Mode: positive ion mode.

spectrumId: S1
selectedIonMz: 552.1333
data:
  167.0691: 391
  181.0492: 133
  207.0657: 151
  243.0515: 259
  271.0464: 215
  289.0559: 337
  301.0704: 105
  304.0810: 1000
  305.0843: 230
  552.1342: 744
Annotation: Tentative composition C24H26NO14+. Elutes at 204 s.
Fragment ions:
  552.1342 C24H26NO14+ (precursor)
  304.0810 C15H14NO6+
  301.0704 C16H13O6+
  289.0559 C11H13O9+
  271.0464 C14H9NO5+•
  243.0515 C13H9NO4+•
  207.0657 C11H11O4+
  181.0492 C9H9O4+
  167.0691 C9H11O3+

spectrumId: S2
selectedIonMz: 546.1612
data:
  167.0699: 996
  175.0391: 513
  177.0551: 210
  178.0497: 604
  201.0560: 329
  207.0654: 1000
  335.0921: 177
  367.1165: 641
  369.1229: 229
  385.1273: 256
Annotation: Ion C26H28NO12+, likely [M+H]+ of C26H27NO12; structure open. Elutes at 205 s.
Fragment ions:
  385.1273 C21H21O7+ (C5H7NO5 lost)
  367.1165 C21H19O6+ (C5H9NO6 lost)
  335.0921 C20H15O5+
  207.0654 C11H11O4+
  178.0497 C9H8NO3+
  177.0551 C10H9O3+
  175.0391 C10H7O3+
  167.0699 C9H11O3+

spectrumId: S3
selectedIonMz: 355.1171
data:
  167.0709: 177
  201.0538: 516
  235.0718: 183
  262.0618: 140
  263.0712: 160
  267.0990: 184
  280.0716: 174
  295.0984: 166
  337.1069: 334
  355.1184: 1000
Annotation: The ion is C20H19O6+. Elutes at 206 s.

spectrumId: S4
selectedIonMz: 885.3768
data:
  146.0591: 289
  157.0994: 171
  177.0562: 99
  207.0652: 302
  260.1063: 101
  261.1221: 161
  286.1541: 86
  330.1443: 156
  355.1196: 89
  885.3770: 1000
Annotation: No annotation. Elutes at 208 s.

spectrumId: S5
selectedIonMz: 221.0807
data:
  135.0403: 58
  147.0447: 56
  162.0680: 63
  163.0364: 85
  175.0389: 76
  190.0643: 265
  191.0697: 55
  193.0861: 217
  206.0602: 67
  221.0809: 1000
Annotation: The ion is C12H13O4+. This scan alone may not settle the call. Elutes at 213 s.

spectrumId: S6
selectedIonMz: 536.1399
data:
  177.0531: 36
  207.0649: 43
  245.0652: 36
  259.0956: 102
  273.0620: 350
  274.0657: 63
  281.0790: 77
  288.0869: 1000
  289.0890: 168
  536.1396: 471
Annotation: Tentative composition C24H26NO13+. Elutes at 214 s.
Fragment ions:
  536.1396 C24H26NO13+ (precursor)
  288.0869 C15H14NO5+
  273.0620 C14H11NO5+•
  259.0956 C15H15O4+
  207.0649 C11H11O4+

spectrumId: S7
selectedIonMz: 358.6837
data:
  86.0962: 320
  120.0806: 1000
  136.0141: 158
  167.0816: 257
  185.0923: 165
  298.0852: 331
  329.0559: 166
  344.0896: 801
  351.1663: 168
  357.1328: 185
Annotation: Small ions: 120.0806 C8H10N+, 86.0962 C5H12N+. Commonly read as 120.0806 (phenylalanine immonium), 86.0962 (leucine or isoleucine immonium), though other structures fit. Elutes at 216 s.

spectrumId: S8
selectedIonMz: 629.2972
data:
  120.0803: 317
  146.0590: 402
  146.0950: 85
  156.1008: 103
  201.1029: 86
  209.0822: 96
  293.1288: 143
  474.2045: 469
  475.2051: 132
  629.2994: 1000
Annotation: Tentative composition C35H41N4O7+. Elutes at 219 s.
Fragment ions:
  629.2994 C35H41N4O7+ (precursor)
  474.2045 C32H28NO3+ (C3H13N3O4 lost)
  293.1288 C18H17N2O2+
  209.0822 C12H9N4+
  156.1008 C8H14NO2+
  146.0590 C9H8NO+
  120.0803 C8H10N+

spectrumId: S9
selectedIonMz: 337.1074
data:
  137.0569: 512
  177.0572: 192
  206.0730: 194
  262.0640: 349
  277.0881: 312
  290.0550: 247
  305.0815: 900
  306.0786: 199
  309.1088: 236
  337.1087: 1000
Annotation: Mass differences fit CH4O to 305.0815. Elutes at 220 s.

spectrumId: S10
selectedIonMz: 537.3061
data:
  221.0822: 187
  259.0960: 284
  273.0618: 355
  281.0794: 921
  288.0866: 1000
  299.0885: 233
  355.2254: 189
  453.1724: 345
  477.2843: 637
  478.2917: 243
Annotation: Mass differences fit C2H4O2 to 477.2843. Elutes at 224 s.

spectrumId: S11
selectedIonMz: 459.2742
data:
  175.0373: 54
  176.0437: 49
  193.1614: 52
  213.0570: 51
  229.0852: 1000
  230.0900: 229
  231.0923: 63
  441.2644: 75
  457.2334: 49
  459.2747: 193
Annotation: Tentative composition C27H39O6+. This scan alone may not settle the call. Elutes at 225 s.
Fragment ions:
  459.2747 C27H39O6+ (precursor)
  441.2644 C27H37O5+ (H2O lost)
  229.0852 C14H13O3+

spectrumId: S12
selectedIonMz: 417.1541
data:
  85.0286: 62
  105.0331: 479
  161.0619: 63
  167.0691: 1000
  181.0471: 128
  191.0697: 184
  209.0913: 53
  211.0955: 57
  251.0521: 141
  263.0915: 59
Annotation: Tentative composition C22H25O8+. Elutes at 227 s.
Fragment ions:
  263.0915 C14H15O5+ (C8H10O3 lost)
  211.0955 C11H15O4+
  191.0697 C11H11O3+
  167.0691 C9H11O3+
  105.0331 C7H5O+
  85.0286 C4H5O2+

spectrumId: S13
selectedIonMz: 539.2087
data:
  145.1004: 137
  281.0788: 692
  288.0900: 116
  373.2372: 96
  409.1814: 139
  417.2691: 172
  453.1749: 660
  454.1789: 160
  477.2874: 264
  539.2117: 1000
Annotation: Small ions: 145.1004 C11H13+. Elutes at 227 s.

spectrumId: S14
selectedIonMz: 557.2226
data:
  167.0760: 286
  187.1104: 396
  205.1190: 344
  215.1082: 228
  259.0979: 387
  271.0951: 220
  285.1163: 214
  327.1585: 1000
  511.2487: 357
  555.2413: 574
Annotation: No annotation. Elutes at 232 s.

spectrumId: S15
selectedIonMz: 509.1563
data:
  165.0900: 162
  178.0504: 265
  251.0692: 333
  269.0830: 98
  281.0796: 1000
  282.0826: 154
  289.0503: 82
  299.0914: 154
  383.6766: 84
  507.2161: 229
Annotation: Tentative composition C29H26NaO7+. Another ion of the same compound would help confirm this. Elutes at 232 s.
Fragment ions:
  299.0914 C17H15O5+
  281.0796 C17H13O4+
  251.0692 C16H11O3+
  165.0900 C10H13O2+

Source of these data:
Organism: Citrus sinensis
MS platform: maXis 4G
Preparation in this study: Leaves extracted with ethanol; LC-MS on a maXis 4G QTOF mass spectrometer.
Method: maXis 4G LC-MS
Material: leaf
Extract: ethanol
Title: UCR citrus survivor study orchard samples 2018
